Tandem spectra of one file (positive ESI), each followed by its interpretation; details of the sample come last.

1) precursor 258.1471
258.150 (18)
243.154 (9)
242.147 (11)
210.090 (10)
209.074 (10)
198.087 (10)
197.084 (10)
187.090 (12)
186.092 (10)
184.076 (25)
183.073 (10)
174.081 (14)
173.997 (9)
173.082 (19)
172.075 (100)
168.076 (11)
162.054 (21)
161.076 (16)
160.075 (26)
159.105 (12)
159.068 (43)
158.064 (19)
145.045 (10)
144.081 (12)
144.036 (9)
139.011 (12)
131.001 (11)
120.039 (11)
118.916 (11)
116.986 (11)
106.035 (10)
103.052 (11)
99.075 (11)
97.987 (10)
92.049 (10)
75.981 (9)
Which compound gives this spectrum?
Ion formula probably C16H20NO2+. Class: Quinolines and derivatives. Retention 248 s.
Fragment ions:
  92.049 = C6H6N+
  144.081 = C10H10N+
  160.075 = C10H10NO+
  162.054 = C9H8NO2+
  172.075 = C11H10NO+
  184.076 = C12H10NO+
  186.092 = C12H12NO+
  210.090 = C14H12NO+
  258.150 = precursor

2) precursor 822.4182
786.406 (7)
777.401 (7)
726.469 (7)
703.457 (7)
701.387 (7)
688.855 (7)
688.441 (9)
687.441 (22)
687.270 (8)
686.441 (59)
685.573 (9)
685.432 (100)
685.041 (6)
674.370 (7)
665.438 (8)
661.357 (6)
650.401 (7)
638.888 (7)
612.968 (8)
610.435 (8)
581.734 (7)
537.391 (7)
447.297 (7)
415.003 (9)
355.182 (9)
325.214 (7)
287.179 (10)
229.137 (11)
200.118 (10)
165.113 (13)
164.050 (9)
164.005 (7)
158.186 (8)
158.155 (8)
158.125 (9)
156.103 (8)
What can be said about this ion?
Small ions: 158.155 C9H20NO+, 156.103 C8H14NO2+. Retention 777 s.

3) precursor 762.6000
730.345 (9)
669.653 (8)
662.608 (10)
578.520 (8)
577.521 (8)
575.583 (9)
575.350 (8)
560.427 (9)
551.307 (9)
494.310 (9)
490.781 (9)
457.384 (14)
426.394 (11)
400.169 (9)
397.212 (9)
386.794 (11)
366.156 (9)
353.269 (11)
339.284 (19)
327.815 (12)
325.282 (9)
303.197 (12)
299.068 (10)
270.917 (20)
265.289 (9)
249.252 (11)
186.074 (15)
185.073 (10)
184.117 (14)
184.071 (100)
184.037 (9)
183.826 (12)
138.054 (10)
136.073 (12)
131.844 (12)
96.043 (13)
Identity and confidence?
Ion formula probably C42H85NO8P+. Retention 523 s.

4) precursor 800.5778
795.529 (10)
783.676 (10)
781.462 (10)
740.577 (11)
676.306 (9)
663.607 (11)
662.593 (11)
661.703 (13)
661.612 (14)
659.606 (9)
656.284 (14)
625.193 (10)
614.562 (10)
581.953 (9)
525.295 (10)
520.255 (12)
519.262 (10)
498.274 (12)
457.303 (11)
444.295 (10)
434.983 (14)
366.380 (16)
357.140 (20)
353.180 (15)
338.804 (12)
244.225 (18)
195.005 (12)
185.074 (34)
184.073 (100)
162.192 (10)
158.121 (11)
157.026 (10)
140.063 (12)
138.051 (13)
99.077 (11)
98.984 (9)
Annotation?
Tentatively the lipid PC 36:3;O (C44H82NO9P, [M+H]+). Retention 498 s.
Fragment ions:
  98.984 = H4O4P+
  157.026 = C3H10O5P+
  184.073 = C5H15NO4P+
  195.005 = C5H8O6P+
  614.562 = C37H77NO3P+
  661.612 = C43H81O4+

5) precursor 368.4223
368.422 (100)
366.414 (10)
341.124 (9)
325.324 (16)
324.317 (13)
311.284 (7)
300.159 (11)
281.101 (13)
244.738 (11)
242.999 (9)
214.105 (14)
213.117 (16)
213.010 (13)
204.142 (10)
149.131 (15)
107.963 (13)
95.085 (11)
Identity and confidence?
Ion formula probably C25H54N+. A better scan would help confirm this. Retention 693 s.

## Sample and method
Source given for the study: Homo sapiens
MS platform: maXis
Preparation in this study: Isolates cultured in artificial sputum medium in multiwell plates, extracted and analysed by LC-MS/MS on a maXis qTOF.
Material: culture
Medium: artificial sputum medium
Dataset: CF Strains ASM Media
Keywords: Cystic Fibrosis, isolates, pathogen
Repository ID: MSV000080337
